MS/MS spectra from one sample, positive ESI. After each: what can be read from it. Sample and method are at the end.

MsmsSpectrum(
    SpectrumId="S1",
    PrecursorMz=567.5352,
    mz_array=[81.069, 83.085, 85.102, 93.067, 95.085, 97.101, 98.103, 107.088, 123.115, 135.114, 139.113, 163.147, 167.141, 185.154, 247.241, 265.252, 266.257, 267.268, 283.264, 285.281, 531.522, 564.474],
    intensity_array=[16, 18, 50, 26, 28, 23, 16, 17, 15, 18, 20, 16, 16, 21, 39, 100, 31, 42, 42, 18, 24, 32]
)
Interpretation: Tentative composition C36H71O4+. Retention 710 s.

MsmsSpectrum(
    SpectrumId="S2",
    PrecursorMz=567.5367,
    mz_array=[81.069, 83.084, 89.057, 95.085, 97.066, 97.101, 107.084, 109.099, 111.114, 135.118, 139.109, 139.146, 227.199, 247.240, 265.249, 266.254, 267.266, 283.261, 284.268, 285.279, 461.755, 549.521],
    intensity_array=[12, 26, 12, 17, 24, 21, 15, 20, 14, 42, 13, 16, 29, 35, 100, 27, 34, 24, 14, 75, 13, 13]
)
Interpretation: Ion formula C36H71O4+; adduct and structure open. This scan alone may not settle the call. Retention 712 s.

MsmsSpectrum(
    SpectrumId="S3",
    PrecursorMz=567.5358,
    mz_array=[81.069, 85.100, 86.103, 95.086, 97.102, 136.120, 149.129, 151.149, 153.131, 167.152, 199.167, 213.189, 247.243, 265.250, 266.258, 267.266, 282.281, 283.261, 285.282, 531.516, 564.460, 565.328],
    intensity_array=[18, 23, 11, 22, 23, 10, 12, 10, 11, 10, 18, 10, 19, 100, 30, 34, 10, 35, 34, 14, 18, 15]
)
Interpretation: Tentative composition C36H71O4+. This scan alone may not settle the call. Much of the strong signal is not assigned to this ion. Retention 713 s.

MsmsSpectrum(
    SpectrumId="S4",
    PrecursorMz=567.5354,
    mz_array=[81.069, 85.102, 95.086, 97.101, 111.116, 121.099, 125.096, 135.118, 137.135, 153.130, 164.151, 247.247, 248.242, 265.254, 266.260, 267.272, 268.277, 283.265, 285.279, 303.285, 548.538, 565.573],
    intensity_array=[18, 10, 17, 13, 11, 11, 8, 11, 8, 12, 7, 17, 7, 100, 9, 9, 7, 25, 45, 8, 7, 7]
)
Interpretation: Ion formula C36H71O4+; adduct and structure open. This scan alone may not settle the call. Retention 713 s.

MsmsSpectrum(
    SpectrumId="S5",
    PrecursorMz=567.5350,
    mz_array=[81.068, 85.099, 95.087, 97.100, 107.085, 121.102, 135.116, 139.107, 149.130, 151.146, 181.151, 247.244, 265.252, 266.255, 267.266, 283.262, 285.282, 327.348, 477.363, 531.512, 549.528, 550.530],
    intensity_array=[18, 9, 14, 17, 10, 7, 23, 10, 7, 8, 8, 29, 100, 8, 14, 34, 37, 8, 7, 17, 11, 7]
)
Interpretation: Ion formula C36H71O4+; adduct and structure open. This scan alone may not settle the call. Confidence 0.94. Retention 714 s.
Fragment ions: 531.512 C36H67O2+ (loss of 2 H2O); 283.262 C18H35O2+; 267.266 C18H35O+; 265.252 C18H33O+; 135.116 C10H15+; 107.085 C8H11+; 97.100 C7H13+

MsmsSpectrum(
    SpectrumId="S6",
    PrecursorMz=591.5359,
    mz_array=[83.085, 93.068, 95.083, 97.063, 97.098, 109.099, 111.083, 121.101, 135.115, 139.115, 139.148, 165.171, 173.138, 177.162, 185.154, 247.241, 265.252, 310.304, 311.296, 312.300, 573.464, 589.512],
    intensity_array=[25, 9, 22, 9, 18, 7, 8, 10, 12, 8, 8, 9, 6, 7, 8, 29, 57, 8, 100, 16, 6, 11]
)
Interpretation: Ion formula C38H71O4+; adduct and structure open. This scan alone may not settle the call. Retention 714 s.

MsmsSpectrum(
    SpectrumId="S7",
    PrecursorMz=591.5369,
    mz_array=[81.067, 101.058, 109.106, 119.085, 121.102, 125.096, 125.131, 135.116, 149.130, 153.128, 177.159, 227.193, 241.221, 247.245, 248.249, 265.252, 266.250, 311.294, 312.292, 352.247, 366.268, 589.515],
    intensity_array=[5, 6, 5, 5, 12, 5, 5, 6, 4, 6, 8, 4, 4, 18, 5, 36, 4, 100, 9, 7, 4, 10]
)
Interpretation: Ion formula C38H71O4+; adduct and structure open. This scan alone may not settle the call. Confidence 0.90. Retention 715 s.
Fragment ions: 311.294 C20H39O2+; 265.252 C18H33O+; 153.128 C10H17O+; 135.116 C10H15+; 125.096 C8H13O+; 119.085 C9H11+

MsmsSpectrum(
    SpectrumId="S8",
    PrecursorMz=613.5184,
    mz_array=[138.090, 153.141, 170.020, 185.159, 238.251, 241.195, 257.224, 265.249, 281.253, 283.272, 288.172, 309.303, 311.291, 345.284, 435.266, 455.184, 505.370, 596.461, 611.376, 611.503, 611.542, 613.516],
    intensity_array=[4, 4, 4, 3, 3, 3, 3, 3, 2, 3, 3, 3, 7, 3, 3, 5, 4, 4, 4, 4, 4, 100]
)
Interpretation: Tentative composition C40H69O4+. Retention 724 s.

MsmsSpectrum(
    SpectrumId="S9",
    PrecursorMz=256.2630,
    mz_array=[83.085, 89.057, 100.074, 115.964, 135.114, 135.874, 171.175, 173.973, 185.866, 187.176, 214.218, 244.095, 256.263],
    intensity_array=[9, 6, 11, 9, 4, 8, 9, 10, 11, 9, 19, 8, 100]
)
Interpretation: Tentative composition C16H34NO+. This scan alone may not settle the call. Retention 728 s.

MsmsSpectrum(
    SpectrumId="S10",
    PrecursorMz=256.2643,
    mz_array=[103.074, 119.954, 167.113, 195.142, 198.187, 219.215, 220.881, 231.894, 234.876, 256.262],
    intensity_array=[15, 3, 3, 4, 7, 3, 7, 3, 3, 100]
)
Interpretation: Tentative composition C16H34NO+. This scan alone may not settle the call. Retention 729 s.

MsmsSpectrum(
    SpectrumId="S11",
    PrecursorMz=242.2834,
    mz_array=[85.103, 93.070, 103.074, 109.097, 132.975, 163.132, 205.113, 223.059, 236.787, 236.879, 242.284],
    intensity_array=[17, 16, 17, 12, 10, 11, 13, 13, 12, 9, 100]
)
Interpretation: Ion formula C16H36N+; adduct and structure open. This scan alone may not settle the call. Retention 737 s.

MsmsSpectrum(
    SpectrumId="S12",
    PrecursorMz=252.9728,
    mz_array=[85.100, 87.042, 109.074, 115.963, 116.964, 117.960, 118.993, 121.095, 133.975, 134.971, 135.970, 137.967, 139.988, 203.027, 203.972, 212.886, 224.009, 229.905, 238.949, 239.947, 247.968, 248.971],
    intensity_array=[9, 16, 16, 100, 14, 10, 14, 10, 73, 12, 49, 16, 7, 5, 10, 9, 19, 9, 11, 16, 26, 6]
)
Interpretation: Reads as inorganic or metal-containing ion. Confidence 0.65. Retention 744 s.

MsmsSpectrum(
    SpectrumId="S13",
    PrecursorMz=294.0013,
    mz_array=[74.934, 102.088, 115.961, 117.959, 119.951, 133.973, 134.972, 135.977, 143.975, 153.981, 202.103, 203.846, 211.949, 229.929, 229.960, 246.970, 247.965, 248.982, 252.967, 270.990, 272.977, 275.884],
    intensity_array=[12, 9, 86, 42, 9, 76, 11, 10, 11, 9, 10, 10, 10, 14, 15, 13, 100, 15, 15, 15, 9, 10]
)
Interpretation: Reads as inorganic or metal-containing ion. Confidence 0.65. Retention 744 s.

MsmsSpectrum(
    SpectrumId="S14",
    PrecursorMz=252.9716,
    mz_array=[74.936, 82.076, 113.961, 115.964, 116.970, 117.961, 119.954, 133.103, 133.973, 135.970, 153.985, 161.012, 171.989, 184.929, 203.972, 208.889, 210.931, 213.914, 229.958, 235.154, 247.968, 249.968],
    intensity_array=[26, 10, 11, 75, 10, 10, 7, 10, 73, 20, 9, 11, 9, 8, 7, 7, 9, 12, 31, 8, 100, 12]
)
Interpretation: Reads as inorganic or metal-containing ion. Confidence 0.80. Retention 745 s.

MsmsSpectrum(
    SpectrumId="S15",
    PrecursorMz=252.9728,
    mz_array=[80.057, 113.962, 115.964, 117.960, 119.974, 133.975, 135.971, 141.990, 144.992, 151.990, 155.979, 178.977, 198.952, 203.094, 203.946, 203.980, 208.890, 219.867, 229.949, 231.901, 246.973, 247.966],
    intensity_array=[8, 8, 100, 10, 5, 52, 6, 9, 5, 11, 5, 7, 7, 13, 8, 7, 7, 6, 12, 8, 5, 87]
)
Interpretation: Reads as inorganic or metal-containing ion. Confidence 0.80. Retention 746 s.

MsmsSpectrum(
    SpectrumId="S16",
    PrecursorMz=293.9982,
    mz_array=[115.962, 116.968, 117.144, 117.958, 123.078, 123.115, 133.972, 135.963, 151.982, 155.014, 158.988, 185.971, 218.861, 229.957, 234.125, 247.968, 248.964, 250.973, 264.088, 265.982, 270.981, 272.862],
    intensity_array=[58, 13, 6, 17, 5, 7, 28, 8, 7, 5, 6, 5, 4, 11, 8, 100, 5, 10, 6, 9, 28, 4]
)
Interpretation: Reads as inorganic or metal-containing ion. Confidence 0.80. Retention 746 s.

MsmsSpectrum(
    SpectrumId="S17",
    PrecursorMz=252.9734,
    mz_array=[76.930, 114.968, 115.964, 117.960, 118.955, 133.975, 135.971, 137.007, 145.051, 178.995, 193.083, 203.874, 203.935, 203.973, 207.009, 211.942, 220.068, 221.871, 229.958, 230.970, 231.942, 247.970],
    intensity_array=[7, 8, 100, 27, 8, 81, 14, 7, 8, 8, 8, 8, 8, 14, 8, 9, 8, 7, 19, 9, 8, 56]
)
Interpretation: Reads as inorganic or metal-containing ion. Confidence 0.80. Retention 746 s.

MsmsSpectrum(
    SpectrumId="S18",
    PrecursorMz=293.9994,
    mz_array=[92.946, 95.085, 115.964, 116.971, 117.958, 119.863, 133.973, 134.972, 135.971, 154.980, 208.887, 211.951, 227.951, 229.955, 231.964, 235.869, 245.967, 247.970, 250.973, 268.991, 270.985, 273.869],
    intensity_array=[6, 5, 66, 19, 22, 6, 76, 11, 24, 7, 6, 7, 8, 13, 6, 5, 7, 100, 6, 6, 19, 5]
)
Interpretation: Reads as inorganic or metal-containing ion. Confidence 0.80. Retention 747 s.

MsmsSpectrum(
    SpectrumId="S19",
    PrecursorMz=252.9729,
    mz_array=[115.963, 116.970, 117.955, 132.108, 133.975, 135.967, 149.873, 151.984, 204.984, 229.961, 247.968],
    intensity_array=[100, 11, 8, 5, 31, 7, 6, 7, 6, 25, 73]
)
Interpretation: Reads as inorganic or metal-containing ion. Confidence 0.80. Retention 747 s.

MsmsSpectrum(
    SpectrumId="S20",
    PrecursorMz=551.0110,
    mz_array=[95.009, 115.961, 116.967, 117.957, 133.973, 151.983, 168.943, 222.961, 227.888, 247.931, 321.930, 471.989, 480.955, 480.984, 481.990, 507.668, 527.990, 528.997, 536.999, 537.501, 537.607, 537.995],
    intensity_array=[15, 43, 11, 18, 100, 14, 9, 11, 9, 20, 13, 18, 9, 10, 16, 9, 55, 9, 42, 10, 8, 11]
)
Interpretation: Reads as inorganic or metal-containing ion. Confidence 0.65. Retention 748 s.

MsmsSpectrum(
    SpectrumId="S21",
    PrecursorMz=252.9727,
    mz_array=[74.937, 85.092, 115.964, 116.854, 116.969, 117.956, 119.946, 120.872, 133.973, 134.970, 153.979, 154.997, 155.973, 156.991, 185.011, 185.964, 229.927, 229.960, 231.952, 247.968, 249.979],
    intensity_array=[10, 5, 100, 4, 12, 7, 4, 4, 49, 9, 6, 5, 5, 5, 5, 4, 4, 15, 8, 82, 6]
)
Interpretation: Reads as inorganic or metal-containing ion. Confidence 0.80. Retention 748 s.

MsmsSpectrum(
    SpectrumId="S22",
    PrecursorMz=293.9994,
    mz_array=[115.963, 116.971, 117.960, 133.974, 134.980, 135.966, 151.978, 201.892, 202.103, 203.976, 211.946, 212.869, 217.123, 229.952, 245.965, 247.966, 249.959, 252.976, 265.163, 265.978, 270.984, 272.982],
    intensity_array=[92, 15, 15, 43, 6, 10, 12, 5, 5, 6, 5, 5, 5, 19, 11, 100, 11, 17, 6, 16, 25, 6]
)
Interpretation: Reads as inorganic or metal-containing ion. Confidence 0.80. Retention 748 s.

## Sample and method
Organism: Homo sapiens
MS platform: maXis
Study design: Fecal swab extracts from American Gut participants were profiled by untargeted LC-MS/MS. The design compares people who eat more than 30 types of plants per week with those who eat fewer than 10.
Run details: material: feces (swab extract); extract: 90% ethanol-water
Dataset: AMG Veg 500 09222016
